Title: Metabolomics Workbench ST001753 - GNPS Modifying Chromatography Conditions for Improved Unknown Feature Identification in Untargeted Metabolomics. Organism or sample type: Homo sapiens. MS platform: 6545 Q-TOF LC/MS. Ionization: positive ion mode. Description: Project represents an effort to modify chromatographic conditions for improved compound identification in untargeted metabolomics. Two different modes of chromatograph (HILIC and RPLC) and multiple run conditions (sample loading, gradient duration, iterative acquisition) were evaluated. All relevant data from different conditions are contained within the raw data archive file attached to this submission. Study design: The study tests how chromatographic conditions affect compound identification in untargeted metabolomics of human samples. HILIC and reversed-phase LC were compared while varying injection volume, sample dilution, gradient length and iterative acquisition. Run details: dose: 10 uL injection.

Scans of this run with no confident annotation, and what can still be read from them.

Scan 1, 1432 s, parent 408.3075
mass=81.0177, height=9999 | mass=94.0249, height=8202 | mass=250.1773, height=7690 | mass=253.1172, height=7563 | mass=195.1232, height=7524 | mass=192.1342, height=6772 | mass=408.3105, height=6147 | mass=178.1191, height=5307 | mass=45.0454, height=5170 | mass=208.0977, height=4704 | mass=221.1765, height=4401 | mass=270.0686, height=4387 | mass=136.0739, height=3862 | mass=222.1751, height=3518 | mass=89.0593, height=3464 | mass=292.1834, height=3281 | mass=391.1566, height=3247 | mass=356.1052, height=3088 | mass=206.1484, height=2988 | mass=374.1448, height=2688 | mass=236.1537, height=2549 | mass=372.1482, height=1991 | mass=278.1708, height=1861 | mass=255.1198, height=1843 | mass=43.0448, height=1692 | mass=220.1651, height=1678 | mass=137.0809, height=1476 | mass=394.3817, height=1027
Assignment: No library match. No formula scored well. Fragments with one fitting formula: 137.0809 C5H13O4+, 89.0593 C4H9O2+.

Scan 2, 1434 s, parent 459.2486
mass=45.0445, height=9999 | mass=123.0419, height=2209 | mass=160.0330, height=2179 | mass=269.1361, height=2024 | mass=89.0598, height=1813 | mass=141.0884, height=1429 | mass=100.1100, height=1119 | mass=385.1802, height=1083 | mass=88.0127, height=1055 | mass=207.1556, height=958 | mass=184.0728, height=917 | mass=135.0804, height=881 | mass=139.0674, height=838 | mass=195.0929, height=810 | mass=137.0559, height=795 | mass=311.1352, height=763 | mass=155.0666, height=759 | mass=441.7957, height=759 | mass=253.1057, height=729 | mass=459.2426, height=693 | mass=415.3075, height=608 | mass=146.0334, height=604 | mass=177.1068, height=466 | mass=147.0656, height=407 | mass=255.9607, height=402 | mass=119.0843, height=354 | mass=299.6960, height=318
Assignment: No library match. No formula scored well. Fragments with one fitting formula: 135.0804 C9H11O+, 89.0598 C4H9O2+.

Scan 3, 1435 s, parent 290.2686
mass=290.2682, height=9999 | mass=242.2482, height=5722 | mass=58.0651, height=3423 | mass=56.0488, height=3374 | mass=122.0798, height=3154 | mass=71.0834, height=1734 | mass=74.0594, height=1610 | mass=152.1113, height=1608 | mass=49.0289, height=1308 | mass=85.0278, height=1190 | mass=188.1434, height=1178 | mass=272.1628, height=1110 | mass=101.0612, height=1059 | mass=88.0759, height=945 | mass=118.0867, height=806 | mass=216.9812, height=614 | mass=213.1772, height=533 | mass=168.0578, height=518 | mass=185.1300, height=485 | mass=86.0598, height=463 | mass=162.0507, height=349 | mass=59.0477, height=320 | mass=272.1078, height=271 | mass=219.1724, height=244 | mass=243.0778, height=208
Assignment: Tentative composition C16H36NO3+.
Peaks:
- 290.2682: C16H36NO3+ (precursor)
- 242.2482: C15H32NO+
- 118.0867: C5H12NO2+
- 88.0759: C4H10NO+
- 86.0598: C4H8NO+
- 85.0278: C4H5O2+
- 74.0594: C3H8NO+
- 58.0651: C3H8N+
- 56.0488: C3H6N+
- 49.0289: CH5O2+
Candidates, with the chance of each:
- 16-hydroxypalmitic acid, O=C(O)CCCCCCCCCCCCCCCO as [M+NH4]+ 26%
- hydroxyhexadecanoate, CCCCCCCCCCCCCCC(O)C(=O)O as [M+NH4]+ 7%
- N,N-bis(2-hydroxyethyl)dodecan-1-amine oxide, CCCCCCCCCCCC[N+]([O-])(CCO)CCO as [M+H]+ 5%
- not listed 62%

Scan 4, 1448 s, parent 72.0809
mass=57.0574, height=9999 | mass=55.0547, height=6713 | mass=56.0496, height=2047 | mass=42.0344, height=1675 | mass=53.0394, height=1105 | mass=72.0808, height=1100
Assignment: Ion C4H10N+, likely [M+H]+ of C4H9N; structure open.
Peaks:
- 72.0808: C4H10N+ (precursor)
- 56.0496: C3H6N+
- 55.0547: C4H7+
- 42.0344: C2H4N+

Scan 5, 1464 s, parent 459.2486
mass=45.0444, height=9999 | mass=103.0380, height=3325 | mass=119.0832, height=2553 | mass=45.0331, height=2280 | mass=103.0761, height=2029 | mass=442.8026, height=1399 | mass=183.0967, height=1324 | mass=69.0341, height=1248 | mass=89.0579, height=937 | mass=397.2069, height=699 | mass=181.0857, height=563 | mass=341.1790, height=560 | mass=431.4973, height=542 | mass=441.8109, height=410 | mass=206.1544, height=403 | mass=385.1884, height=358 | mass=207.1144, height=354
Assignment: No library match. No formula scored well. Fragments with one fitting formula: 69.0341 C4H5O+, 45.0331 C2H5O+.

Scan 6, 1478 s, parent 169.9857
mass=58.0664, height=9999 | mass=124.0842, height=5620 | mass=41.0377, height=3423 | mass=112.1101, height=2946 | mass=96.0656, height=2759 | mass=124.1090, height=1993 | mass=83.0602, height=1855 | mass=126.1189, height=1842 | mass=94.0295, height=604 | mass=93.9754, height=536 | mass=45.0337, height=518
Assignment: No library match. No formula scored well.

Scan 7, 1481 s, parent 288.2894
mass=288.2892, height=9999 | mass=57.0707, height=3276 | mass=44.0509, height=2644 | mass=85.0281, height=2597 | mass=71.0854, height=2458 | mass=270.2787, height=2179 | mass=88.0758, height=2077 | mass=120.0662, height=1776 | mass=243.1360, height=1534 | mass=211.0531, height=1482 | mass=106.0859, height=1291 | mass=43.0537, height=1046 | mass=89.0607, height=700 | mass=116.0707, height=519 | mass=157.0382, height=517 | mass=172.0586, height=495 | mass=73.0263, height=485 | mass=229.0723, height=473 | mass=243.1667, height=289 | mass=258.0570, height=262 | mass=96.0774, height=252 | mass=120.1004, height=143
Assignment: Ion C17H38NO2+, likely [M+H]+ of C17H37NO2; structure open.

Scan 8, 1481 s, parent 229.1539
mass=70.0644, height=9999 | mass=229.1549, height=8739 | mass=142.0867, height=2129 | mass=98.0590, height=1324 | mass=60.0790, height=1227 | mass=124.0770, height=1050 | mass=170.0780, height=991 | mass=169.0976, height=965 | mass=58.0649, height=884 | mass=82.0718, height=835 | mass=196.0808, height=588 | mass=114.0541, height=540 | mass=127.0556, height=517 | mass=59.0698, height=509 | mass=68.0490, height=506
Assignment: Tentatively Tmap, CC(C(=O)N1CCCC1C(=O)[O-])[N+](C)(C)C (C11H21N2O3, [M]+). Likely class: Carboxylic acids and derivatives. A better scan would help confirm this.
Peaks:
- 229.1549: C11H21N2O3+ (precursor)
- 169.0976: C8H13N2O2+
- 142.0867: C7H12NO2+
- 114.0541: C5H8NO2+
- 98.0590: C5H8NO+
- 70.0644: C4H8N+
- 68.0490: C4H6N+
- 58.0649: C3H8N+
Candidates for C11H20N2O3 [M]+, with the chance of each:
- Tmap, CC(C(=O)N1CCCC1C(=O)[O-])[N+](C)(C)C 65%
- not listed 35%

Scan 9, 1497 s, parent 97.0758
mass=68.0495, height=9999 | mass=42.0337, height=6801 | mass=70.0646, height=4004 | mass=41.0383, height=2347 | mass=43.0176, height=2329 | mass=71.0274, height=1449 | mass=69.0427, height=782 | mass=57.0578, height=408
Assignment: Ion C5H9N2+, likely [M+H]+ of C5H8N2; structure open.
Peaks:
- 70.0646: C4H8N+
- 68.0495: C4H6N+
- 42.0337: C2H4N+
- 41.0383: C3H5+

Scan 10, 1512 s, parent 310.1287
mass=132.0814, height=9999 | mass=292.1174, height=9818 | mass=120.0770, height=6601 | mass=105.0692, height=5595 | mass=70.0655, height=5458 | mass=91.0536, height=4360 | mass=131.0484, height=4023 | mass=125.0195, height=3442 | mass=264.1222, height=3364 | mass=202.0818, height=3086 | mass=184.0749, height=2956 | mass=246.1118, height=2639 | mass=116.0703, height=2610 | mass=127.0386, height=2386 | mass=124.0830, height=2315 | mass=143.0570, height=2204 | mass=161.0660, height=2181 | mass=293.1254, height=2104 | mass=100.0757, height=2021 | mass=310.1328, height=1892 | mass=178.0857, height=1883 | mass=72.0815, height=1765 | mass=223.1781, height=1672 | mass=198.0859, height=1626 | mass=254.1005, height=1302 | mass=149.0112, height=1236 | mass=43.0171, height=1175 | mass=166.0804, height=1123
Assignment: Ion C15H20NO6+, likely [M+H]+ of C15H19NO6; structure open.
Peaks:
- 293.1254: C15H19NO5+•
- 292.1174: C15H18NO5+
- 264.1222: C14H18NO4+
- 246.1118: C14H16NO3+
- 184.0749: C12H10NO+
- 178.0857: C10H12NO2+
- 132.0814: C9H10N+
- 131.0484: C9H7O+
- 127.0386: C6H7O3+
- 116.0703: C5H10NO2+
- 105.0692: C8H9+
- 100.0757: C5H10NO+
- 91.0536: C7H7+
- 72.0815: C4H10N+
- 70.0655: C4H8N+
- 43.0171: C2H3O+
Candidates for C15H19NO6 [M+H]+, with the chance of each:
- O=C(O)CCCC(NC(Cc1ccccc1)C(=O)O)C(=O)O (in silico) 13%
- O=C(CCC(O)C(=O)O)CNC(Cc1ccccc1)C(=O)O 8%
- not listed 79%

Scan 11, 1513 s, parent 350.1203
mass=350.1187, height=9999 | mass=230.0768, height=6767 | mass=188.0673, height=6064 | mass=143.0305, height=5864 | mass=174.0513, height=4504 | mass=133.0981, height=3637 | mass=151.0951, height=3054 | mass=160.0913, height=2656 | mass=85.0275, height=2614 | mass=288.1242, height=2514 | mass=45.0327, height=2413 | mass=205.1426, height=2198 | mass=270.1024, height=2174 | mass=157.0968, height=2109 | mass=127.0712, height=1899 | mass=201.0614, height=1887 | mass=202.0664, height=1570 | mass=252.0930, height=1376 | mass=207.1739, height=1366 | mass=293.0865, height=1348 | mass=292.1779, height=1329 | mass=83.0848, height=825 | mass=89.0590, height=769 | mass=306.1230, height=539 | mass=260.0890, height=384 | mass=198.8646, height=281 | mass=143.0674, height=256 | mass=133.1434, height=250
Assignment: Tentative composition C15H21NNaO7+.
Peaks:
- 350.1187: C15H21NNaO7+ (precursor)
- 293.0865: C12H16NNaO6+•
- 260.0890: C12H15NNaO4+
- 188.0673: C9H11NNaO2+
- 174.0513: C8H9NNaO2+
- 143.0305: C4H8NaO4+
- 89.0590: C4H9O2+
- 85.0275: C4H5O2+
- 83.0848: C6H11+
- 45.0327: C2H5O+

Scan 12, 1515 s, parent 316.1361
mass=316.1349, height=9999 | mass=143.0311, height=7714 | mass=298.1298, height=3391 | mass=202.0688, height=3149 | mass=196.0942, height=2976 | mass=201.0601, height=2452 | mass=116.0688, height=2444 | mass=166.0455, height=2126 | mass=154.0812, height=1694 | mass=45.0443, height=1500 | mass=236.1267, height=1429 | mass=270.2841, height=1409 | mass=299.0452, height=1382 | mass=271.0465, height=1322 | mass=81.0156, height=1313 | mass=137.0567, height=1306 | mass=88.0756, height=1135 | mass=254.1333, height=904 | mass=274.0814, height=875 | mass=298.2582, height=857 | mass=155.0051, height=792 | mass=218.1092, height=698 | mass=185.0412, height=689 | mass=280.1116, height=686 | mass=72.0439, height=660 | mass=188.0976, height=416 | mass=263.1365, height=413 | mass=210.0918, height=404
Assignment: Tentative composition C12H23NNaO7+.

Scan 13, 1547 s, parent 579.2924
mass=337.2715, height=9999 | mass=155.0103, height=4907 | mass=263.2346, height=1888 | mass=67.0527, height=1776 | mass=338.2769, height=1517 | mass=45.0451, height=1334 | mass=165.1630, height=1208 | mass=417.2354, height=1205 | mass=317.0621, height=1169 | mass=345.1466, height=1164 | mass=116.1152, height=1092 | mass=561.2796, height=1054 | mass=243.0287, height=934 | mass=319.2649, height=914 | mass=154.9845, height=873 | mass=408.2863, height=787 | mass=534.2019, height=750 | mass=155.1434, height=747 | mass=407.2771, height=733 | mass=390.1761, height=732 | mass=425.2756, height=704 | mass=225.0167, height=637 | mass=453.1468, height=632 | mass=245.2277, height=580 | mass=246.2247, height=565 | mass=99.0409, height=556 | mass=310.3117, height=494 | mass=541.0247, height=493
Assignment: Tentative composition C27H48O11P+.

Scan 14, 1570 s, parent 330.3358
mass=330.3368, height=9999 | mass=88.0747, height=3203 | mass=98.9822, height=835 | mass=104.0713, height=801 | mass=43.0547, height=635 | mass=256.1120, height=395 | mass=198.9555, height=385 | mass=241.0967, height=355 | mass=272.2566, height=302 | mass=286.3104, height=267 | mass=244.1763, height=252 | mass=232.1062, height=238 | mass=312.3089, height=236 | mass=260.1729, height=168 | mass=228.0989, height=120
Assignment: Tentative composition C20H44NO2+.
Peaks:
- 330.3368: C20H44NO2+ (precursor)
- 286.3104: C18H40NO+
- 104.0713: C4H10NO2+
- 88.0747: C4H10NO+
- 43.0547: C3H7+
Candidates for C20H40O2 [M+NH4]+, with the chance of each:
- eicosanoate, CCCCCCCCCCCCCCCCCCCC(=O)O 28%
- not listed 72%

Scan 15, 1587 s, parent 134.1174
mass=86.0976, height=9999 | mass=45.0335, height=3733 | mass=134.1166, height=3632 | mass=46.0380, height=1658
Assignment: The ion is C6H16NO2+.

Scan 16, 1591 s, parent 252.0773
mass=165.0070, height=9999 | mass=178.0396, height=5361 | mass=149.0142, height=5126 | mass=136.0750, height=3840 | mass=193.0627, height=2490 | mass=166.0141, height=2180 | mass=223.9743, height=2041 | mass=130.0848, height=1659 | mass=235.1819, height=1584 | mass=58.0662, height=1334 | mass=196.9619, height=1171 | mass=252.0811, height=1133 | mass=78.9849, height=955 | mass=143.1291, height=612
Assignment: The ion is C9H15N3NaO2S+. This ion alone may not settle the call.

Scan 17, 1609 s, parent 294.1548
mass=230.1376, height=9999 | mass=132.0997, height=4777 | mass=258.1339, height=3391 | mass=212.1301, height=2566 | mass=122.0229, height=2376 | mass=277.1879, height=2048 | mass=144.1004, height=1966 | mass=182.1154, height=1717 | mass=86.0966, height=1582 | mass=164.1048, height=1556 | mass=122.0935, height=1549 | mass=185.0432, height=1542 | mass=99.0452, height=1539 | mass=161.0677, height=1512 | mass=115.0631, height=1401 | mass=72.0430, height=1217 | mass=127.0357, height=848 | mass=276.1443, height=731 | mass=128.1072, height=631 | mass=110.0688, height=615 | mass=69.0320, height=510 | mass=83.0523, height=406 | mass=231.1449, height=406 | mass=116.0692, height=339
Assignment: Ion C12H24NO7+, likely [M+H]+ of C12H23NO7; structure open. Likely class: Carboxylic acids and derivatives.
Peaks:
- 276.1443: C12H22NO6+
- 258.1339: C12H20NO5+
- 230.1376: C11H20NO4+
- 128.1072: C7H14NO+
- 122.0229: C6H4NO2+
- 86.0966: C5H12N+

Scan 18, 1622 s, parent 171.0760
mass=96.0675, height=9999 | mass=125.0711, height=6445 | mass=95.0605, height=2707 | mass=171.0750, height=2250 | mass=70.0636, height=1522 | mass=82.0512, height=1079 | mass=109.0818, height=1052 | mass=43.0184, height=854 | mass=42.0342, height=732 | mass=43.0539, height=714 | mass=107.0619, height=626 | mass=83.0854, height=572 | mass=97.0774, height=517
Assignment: Tentatively 1-methyl-5-imidazolelactic acid, Cn1cncc1CC(O)C(=O)O (C7H10N2O3, [M+H]+). Likely class: Azoles.
Peaks:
- 171.0750: C7H11N2O3+ (precursor)
- 125.0711: C6H9N2O+
- 95.0605: C5H7N2+
- 83.0854: C6H11+
- 43.0539: C3H7+
- 43.0184: C2H3O+
- 42.0342: C2H4N+
Candidates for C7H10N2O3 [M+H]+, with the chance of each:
- 1-methyl-5-imidazolelactic acid, Cn1cncc1CC(O)C(=O)O 60%
- 2-hydroxy-3-(1-methylimidazol-4-yl)propanoic acid, Cn1cnc(CC(O)C(=O)O)c1 7%
- not listed 33%

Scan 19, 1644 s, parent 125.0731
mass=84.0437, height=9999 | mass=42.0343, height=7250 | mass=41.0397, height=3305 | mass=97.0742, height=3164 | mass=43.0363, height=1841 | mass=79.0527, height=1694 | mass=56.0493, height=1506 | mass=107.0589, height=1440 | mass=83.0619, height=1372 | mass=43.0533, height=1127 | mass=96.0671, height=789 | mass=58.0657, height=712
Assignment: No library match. No formula scored well. Precursor loses C2H2O to 83.0619. Fragments with one fitting formula: 58.0657 C3H8N+, 42.0343 C2H4N+.
